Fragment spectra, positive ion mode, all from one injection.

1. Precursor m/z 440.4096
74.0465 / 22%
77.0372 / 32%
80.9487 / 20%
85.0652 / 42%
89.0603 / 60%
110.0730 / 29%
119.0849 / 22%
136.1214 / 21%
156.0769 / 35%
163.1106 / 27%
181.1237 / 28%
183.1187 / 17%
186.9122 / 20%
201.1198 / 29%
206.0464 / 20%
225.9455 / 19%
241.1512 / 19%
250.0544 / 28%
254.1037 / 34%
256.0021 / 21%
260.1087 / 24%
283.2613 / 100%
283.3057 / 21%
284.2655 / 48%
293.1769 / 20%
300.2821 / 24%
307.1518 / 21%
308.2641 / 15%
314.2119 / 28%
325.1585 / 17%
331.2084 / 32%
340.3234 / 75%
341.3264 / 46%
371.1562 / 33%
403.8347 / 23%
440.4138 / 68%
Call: Best ion formula, uncertain: C27H54NO3+. This scan alone may not settle the call. Much of the strong signal is not assigned to this ion. Retention 7.8 min.

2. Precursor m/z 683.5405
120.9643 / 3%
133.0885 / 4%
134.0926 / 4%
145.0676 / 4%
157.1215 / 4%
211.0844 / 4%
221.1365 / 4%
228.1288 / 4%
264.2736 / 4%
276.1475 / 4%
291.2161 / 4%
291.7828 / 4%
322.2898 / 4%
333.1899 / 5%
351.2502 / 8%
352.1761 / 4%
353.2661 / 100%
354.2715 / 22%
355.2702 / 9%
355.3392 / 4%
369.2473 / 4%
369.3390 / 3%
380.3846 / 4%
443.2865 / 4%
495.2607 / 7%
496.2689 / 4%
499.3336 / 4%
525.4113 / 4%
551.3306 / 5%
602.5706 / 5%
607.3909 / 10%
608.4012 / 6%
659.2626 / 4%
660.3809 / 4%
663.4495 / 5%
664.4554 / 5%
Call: Best ion formula, uncertain: C38H76NaO8+. This scan alone may not settle the call. Confidence 0.90. Retention 8.4 min.
Fragment ions: 525.4113 = C29H58NaO6+; 369.2473 = C17H37O8+; 157.1215 = C9H17O2+

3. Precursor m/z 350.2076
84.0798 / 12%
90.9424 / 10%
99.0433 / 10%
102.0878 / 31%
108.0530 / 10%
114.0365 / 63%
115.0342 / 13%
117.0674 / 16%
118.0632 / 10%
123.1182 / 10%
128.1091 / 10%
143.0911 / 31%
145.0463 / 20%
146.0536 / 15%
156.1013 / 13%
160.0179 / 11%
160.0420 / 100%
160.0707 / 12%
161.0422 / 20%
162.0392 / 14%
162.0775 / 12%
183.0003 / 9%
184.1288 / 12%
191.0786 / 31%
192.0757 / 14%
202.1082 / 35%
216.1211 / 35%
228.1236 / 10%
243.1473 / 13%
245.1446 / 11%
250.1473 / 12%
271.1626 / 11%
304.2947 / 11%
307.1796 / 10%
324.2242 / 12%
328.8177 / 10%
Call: Fragments with one fitting formula: 123.1182 C9H15+, 84.0798 C5H10N+. Retention 3.5 min.

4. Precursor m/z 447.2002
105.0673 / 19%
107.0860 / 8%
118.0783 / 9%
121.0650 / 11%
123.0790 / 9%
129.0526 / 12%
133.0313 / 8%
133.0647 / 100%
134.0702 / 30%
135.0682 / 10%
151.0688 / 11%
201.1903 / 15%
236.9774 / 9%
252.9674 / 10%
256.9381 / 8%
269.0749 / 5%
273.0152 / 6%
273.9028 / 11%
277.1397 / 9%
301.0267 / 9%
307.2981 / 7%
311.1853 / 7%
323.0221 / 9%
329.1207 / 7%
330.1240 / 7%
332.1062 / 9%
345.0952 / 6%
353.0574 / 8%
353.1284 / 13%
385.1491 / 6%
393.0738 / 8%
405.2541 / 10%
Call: Best ion formula, uncertain: C24H31O8+. Confidence 0.85. Retention 5.4 min.
Fragment ions: 345.0952 = C18H17O7+; 329.1207 = C15H21O8+; 311.1853 = C17H27O5+; 133.0647 = C9H9O+; 121.0650 = C8H9O+; 107.0860 = C8H11+

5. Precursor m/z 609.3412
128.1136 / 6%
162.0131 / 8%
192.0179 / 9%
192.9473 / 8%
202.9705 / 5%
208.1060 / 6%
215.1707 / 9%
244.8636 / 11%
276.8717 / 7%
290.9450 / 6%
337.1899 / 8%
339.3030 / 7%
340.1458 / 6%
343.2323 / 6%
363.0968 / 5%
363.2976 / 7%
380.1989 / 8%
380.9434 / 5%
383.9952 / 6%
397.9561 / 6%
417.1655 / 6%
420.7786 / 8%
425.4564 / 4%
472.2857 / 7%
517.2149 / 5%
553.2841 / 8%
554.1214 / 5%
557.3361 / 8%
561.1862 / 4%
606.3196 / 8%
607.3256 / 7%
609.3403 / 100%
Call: Best ion formula, uncertain: C34H50NaO8+. This ion alone may not settle the call. Retention 7.8 min.

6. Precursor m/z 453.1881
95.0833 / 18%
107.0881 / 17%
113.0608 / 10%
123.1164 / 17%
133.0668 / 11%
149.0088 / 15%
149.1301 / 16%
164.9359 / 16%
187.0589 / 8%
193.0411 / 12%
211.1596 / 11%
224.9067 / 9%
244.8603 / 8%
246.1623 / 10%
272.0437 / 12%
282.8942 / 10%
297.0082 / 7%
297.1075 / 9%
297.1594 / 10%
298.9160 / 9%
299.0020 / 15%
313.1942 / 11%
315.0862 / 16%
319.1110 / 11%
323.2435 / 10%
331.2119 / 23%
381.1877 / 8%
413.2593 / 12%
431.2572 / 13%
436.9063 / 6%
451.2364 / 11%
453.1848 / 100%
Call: Best ion formula, uncertain: C24H30NaO7+. This ion alone may not settle the call. Retention 5.8 min.

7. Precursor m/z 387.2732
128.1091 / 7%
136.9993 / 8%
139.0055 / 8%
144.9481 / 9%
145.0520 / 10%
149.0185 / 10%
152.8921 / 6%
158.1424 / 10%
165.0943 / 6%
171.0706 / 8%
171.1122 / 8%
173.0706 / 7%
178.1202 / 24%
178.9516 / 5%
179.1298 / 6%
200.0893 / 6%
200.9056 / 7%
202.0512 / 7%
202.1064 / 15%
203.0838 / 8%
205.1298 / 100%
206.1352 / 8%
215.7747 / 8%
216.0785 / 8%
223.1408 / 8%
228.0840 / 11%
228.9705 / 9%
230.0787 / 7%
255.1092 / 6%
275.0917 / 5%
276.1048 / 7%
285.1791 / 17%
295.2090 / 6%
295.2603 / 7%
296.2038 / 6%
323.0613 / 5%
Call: Composition C20H36N4NaO2+; not identified further. This scan alone may not settle the call. Confidence 0.96. Retention 4.0 min.
Fragment ions: 295.2090 = C13H28N4NaO2+; 223.1408 = C10H20N2NaO2+; 205.1298 = C10H18N2NaO+; 179.1298 = C9H15N4+; 178.1202 = C9H17NNaO+; 173.0706 = C10H9N2O+; 171.1122 = C8H15N2O2+

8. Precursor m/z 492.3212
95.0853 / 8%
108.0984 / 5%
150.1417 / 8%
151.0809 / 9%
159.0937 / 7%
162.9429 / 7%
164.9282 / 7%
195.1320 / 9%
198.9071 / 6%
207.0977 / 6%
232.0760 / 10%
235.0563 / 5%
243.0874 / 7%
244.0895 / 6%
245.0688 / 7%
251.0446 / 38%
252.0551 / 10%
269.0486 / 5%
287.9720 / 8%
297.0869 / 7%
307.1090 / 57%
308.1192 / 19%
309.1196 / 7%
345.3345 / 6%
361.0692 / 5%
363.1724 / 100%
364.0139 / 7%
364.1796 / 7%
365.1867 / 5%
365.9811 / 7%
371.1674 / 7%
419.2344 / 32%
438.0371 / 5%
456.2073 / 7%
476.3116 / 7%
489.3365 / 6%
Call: Best ion formula, uncertain: C30H42N3O3+. Confidence 0.54. Retention 8.2 min.
Fragment ions: 419.2344 = C26H31N2O3+; 365.1867 = C22H25N2O3+; 363.1724 = C22H23N2O3+; 307.1090 = C18H15N2O3+; 232.0760 = C16H10NO+; 95.0853 = C7H11+

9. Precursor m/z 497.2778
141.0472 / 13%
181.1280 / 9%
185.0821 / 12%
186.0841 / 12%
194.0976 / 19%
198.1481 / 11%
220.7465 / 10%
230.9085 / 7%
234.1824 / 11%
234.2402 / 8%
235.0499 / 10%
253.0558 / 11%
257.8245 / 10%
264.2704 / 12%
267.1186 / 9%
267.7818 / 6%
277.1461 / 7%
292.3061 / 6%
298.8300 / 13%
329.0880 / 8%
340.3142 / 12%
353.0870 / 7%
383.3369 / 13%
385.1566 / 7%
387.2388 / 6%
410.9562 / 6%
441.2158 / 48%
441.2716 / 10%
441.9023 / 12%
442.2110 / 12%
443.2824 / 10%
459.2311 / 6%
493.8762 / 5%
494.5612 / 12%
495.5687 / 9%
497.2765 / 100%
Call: Best ion formula, uncertain: C28H43NaO4P+. This ion alone may not settle the call. Retention 8.2 min.

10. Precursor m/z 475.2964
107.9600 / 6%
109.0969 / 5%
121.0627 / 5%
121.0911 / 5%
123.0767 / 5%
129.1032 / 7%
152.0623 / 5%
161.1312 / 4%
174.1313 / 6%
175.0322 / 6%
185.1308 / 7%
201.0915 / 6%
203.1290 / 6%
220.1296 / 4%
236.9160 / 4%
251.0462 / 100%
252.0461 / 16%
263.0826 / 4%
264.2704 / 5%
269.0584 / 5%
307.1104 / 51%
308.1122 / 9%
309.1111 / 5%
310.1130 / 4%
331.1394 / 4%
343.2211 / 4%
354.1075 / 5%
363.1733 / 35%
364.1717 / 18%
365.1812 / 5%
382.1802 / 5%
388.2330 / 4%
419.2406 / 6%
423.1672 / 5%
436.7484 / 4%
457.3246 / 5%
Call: Best ion formula, uncertain: C28H44O4P+. Likely class: Organic phosphoric acids and derivatives. Confidence 0.54. Retention 8.2 min.
Ranked candidates for C28H43O4P [M+H]+: 0.20 CC(C)(C)CC(C)(C)c1ccc(OP(=O)(O)Oc2ccc(C(C)(C)CC(C)(C)C)cc2)cc1; 0.14 bis(4-tert-butylphenyl) 2-ethylhexyl phosphate, CCCCC(CC)COP(=O)(Oc1ccc(C(C)(C)C)cc1)Oc1ccc(C(C)(C)C)cc1; 0.03 bis(2,4-ditert-butylphenyl) hydrogen phosphate, CC(C)(C)c1ccc(OP(=O)(O)Oc2ccc(C(C)(C)C)cc2C(C)(C)C)c(C(C)(C)C)c1; 0.63 something else
Fragment ions: 363.1733 = C20H28O4P+; 307.1104 = C16H20O4P+; 263.0826 = C14H16O3P+; 251.0462 = C12H12O4P+; 161.1312 = C12H17+

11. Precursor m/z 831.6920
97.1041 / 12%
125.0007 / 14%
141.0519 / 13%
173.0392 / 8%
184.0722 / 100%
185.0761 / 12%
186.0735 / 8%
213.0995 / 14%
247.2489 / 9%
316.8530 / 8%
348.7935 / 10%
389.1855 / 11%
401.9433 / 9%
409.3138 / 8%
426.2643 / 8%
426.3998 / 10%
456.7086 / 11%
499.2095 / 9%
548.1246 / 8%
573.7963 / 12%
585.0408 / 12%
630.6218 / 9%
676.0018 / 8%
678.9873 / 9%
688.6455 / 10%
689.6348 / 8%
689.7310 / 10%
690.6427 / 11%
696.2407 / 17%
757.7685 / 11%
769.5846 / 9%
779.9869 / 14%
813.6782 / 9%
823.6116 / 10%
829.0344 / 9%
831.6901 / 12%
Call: Ion C47H96N2O7P+, likely [M+H]+ of C47H95N2O7P; structure open. This scan alone may not settle the call. Confidence 0.71. Retention 7.4 min.
Fragment ions: 831.6901 = C47H96N2O7P+ (precursor); 813.6782 = C47H94N2O6P+; 690.6427 = C44H84NO4+; 689.7310 = C46H93N2O+; 630.6218 = C42H80NO2+; 213.0995 = C6H18N2O4P+; 184.0722 = C5H15NO4P+; 125.0007 = C2H6O4P+

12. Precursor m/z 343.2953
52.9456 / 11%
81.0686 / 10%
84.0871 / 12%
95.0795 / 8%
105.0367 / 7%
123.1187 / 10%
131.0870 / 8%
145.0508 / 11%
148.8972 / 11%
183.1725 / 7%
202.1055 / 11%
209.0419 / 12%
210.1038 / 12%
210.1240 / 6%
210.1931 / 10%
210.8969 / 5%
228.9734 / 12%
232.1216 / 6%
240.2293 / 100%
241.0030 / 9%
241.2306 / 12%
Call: Composition C19H39N2O3+; not identified further. Much of the strong signal is not assigned to this ion. Retention 5.4 min.

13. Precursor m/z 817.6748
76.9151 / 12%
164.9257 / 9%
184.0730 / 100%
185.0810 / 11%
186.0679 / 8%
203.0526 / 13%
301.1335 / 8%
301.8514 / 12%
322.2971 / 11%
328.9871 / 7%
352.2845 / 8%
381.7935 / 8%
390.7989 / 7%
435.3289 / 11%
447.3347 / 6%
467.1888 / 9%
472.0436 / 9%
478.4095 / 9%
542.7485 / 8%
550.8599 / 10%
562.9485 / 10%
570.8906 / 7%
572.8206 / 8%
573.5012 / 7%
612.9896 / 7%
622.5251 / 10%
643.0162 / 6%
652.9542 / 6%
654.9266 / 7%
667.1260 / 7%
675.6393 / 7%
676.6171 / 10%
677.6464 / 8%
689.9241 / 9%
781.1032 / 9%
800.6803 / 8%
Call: Probably PC O-38:2, C46H90NO7P, as [M+NH4]+. This scan alone may not settle the call. Confidence 0.70. Retention 7.5 min.
Fragment ions: 573.5012 = C34H70O4P+; 352.2845 = C21H38NO3+; 185.0810 = C9H13O4+; 184.0730 = C5H15NO4P+

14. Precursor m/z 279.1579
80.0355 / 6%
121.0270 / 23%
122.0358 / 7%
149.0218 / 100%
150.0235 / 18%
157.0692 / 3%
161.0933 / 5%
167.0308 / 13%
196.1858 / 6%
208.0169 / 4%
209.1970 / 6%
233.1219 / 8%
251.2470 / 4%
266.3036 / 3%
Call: Composition C16H23O4+; not identified further. This scan alone may not settle the call. Much of the strong signal is not assigned to this ion. Retention 7.3 min.

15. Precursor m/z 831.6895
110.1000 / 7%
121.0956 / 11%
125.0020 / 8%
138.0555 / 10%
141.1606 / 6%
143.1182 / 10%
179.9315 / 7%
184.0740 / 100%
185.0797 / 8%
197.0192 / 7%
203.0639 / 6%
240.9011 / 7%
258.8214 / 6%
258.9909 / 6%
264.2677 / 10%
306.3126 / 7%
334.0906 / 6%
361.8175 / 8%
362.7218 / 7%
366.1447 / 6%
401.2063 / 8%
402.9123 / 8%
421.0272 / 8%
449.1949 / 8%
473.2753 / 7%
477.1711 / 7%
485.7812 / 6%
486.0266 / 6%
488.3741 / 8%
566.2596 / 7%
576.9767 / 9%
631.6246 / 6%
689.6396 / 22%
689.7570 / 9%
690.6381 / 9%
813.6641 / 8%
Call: Best ion formula, uncertain: C47H96N2O7P+. Retention 7.9 min.
Fragment ions: 690.6381 = C44H84NO4+; 264.2677 = C18H34N+; 184.0740 = C5H15NO4P+; 143.1182 = C7H15N2O+; 138.0555 = C7H8NO2+

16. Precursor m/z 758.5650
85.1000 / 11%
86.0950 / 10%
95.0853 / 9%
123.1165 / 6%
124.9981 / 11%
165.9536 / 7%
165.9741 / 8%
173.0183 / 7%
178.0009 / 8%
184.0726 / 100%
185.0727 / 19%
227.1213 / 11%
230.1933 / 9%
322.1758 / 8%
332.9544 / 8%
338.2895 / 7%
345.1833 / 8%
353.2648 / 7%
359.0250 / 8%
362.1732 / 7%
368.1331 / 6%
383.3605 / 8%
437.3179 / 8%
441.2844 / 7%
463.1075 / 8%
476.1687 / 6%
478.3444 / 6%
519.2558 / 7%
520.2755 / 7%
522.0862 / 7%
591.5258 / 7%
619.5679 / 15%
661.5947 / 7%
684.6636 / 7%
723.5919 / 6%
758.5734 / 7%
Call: Tentatively the lipid PC 34:2 (C42H80NO8P, [M+H]+). Confidence 0.57. Retention 8.4 min.
Fragment ions: 758.5734 = C42H81NO8P+ (precursor); 619.5679 = C40H75O4+; 437.3179 = C26H46O3P+; 322.1758 = C14H29NO5P+; 184.0726 = C5H15NO4P+; 165.9536 = C2HNO6P+; 123.1165 = C9H15+; 95.0853 = C7H11+; 85.1000 = C6H13+

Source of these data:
MS platform: maXis
Run type: blank
Project: CF Strains ASM Media
Accession: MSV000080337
